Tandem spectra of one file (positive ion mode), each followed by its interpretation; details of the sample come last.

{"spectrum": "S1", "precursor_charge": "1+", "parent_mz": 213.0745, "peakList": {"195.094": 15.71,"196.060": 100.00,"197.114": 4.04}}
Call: Best ion formula, uncertain: C6H14KN4O2+. Another ion of the same compound would help confirm this. Some main peaks are unassigned, so the spectrum may be mixed. Elutes at 5.5 min. CE 35.

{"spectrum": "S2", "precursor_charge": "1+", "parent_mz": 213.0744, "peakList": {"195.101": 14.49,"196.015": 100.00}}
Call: Best ion formula, uncertain: C6H14KN4O2+. Another ion of the same compound would help confirm this. Some main peaks are unassigned, so the spectrum may be mixed. Elutes at 5.6 min. CE 35.

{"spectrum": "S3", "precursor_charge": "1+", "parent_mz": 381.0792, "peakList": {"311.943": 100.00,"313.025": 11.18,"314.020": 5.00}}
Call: Likely inorganic or metal-containing ion. A better scan would help confirm this. Elutes at 5.7 min. CE 35.

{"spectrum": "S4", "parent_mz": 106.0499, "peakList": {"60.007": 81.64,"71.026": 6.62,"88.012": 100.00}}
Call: Best ion formula, uncertain: C3H8NO3+. Some main peaks are unassigned, so the spectrum may be mixed. Elutes at 5.7 min. CE 35.

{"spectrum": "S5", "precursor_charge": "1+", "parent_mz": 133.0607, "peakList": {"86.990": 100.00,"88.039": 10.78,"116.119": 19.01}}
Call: Best ion formula, uncertain: C4H9N2O3+. A better scan would help confirm this. Some main peaks are unassigned, so the spectrum may be mixed. Elutes at 5.7 min. CE 35.

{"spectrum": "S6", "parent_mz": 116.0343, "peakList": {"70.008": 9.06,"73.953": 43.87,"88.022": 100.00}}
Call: Best ion formula, uncertain: C4H6NO3+. Some main peaks are unassigned, so the spectrum may be mixed. Elutes at 5.8 min. CE 35.

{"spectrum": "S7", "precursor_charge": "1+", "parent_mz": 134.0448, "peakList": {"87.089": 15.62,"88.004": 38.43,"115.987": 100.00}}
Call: Best ion formula, uncertain: C4H8NO4+. A better scan would help confirm this. Some main peaks are unassigned, so the spectrum may be mixed. Elutes at 5.8 min. CE 35.

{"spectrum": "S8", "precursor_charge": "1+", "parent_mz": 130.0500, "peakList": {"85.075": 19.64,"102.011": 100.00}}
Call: Best ion formula, uncertain: C5H8NO3+. A better scan would help confirm this. Some main peaks are unassigned, so the spectrum may be mixed. Elutes at 5.8 min. CE 35.

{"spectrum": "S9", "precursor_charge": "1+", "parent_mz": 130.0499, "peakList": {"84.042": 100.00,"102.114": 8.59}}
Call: Best ion formula, uncertain: C5H8NO3+. Elutes at 5.8 min. CE 35.

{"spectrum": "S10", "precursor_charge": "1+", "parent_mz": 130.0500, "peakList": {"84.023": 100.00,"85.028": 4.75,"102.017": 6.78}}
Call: Best ion formula, uncertain: C5H8NO3+. A better scan would help confirm this. Some main peaks are unassigned, so the spectrum may be mixed. Elutes at 5.8 min. CE 35.

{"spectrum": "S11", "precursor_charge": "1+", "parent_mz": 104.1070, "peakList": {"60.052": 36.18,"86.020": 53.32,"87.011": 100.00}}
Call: Best ion formula, uncertain: C5H14NO+. A better scan would help confirm this. Some main peaks are unassigned, so the spectrum may be mixed. Elutes at 5.9 min. CE 35.

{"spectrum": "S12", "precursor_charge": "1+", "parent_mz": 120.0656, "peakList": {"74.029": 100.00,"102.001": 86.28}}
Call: Best ion formula, uncertain: C4H10NO3+. A better scan would help confirm this. Some main peaks are unassigned, so the spectrum may be mixed. Elutes at 5.9 min. CE 35.

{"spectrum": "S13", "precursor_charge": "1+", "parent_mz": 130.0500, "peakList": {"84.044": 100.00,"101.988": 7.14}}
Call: Ion formula C5H8NO3+; adduct and structure open. Elutes at 5.9 min. CE 35.
Structure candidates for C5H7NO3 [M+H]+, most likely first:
Pyroglutamic acid, O=C1CCC(C(=O)O)N1, p=0.26
none of these, p=0.74

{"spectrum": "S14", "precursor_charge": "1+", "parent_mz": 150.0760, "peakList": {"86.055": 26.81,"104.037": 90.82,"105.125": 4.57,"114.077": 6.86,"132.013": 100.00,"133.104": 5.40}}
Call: Ion formula C5H12NO4+; adduct and structure open. A better scan would help confirm this. Some main peaks are unassigned, so the spectrum may be mixed. Elutes at 5.9 min. CE 35.

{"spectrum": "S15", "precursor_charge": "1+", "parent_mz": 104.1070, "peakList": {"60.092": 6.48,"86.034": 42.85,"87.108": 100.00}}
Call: Best ion formula, uncertain: C5H14NO+. A better scan would help confirm this. Some main peaks are unassigned, so the spectrum may be mixed. Elutes at 5.9 min. CE 35.

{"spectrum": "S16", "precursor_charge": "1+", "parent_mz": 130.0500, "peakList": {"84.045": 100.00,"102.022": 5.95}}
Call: Ion formula C5H8NO3+; adduct and structure open. Elutes at 5.9 min. CE 35.

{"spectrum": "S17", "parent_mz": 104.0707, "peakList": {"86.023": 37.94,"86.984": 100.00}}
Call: Ion formula C4H10NO2+; adduct and structure open. A better scan would help confirm this. Some main peaks are unassigned, so the spectrum may be mixed. The spectrum may be mixed. Elutes at 5.9 min. CE 35.

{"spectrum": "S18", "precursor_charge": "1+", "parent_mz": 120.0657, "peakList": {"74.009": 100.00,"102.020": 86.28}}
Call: Best ion formula, uncertain: C4H10NO3+. Some main peaks are unassigned, so the spectrum may be mixed. Elutes at 5.9 min. CE 35.

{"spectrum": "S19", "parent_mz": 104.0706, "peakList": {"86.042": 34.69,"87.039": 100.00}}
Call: Best ion formula, uncertain: C4H10NO2+. Some main peaks are unassigned, so the spectrum may be mixed. Elutes at 6.0 min. CE 35.

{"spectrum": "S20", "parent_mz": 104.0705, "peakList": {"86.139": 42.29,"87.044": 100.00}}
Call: Ion formula C4H10NO2+; adduct and structure open. Elutes at 6.0 min. CE 35.

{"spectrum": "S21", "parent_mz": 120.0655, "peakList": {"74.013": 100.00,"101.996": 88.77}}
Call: Best ion formula, uncertain: C4H10NO3+. A better scan would help confirm this. Some main peaks are unassigned, so the spectrum may be mixed. Elutes at 6.0 min. CE 35.

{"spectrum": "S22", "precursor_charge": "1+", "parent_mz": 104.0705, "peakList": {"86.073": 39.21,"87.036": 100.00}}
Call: Best ion formula, uncertain: C4H10NO2+. A better scan would help confirm this. Some main peaks are unassigned, so the spectrum may be mixed. Elutes at 6.0 min. CE 35.

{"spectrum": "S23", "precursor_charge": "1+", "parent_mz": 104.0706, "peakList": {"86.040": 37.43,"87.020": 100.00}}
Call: Best ion formula, uncertain: C4H10NO2+. A better scan would help confirm this. Some main peaks are unassigned, so the spectrum may be mixed. Elutes at 6.0 min. CE 35.

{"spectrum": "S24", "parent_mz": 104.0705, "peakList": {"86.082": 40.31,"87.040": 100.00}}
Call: Best ion formula, uncertain: C4H10NO2+. Some main peaks are unassigned, so the spectrum may be mixed. Elutes at 6.1 min. CE 35.

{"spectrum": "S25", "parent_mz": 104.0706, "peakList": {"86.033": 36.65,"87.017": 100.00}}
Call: Best ion formula, uncertain: C4H10NO2+. A better scan would help confirm this. Some main peaks are unassigned, so the spectrum may be mixed. Elutes at 6.1 min. CE 35.

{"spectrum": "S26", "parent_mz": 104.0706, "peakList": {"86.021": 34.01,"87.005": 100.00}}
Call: Best ion formula, uncertain: C4H10NO2+. A better scan would help confirm this. Some main peaks are unassigned, so the spectrum may be mixed. Elutes at 6.1 min. CE 35.

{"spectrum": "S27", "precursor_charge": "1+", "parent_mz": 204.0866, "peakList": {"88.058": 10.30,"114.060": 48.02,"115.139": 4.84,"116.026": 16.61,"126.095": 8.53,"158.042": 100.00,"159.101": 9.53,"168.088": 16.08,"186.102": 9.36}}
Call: Best ion formula, uncertain: C8H14NO5+. A better scan would help confirm this. Some main peaks are unassigned, so the spectrum may be mixed. Elutes at 6.2 min. CE 35.

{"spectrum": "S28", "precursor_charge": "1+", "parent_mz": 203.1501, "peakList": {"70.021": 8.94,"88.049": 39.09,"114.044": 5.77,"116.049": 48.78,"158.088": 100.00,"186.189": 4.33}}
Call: Best ion formula, uncertain: C8H19N4O2+. A better scan would help confirm this. Some main peaks are unassigned, so the spectrum may be mixed. Elutes at 6.3 min. CE 35.

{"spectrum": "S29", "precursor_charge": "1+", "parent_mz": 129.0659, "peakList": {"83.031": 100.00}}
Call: Best ion formula, uncertain: C5H9N2O2+. A better scan would help confirm this. Some main peaks are unassigned, so the spectrum may be mixed. Elutes at 6.4 min. CE 35.

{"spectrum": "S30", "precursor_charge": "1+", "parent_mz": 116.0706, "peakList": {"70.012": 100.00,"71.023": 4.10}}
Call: Best ion formula, uncertain: C5H10NO2+. A better scan would help confirm this. Some main peaks are unassigned, so the spectrum may be mixed. Elutes at 6.5 min. CE 35.

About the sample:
Organism listed for the study: Cucurbita maxima
Instrument: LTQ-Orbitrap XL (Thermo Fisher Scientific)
Sample metadata: treatment: boiled; tissue: fruit; organism: Cucurbita maxima; isolate: KDRI2022_SE67_CM0001
Data set: LC-MS analysis of boiled squash
Accession: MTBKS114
